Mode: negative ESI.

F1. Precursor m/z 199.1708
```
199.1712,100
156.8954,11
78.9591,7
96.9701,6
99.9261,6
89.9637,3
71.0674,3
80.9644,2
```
Composition C12H23O2-; not identified further. RT 1.1 min. CE 40.

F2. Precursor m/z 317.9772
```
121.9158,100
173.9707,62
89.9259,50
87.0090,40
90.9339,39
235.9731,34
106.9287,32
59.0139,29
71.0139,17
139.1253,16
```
Likely inorganic or metal-containing ion. The spectrum may be mixed. RT 1.1 min. CE 40.

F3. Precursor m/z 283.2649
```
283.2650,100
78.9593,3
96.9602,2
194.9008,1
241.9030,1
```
Composition C18H35O2-; not identified further. RT 1.1 min. CE 40.

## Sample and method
Organism or sample type: Mus musculus
Instrument: Thermo Q Exactive HF hybrid Orbitrap
Preparation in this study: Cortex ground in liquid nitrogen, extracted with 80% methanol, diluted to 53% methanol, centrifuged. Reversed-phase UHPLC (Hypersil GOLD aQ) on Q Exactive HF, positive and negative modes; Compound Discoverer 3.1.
Study design: Metabolomics of the anterior cingulate cortex of two autism mouse models (Shank3b knockout and FMR1 knockout) compared with their wild-type controls. The design has four mice per genotype plus pooled QC runs.
Material: anterior cingulate cortex
Strain: FVB129 (wild-type control for FMR1)
Genotype: wild type
Sample metadata: treatment: WT
Title: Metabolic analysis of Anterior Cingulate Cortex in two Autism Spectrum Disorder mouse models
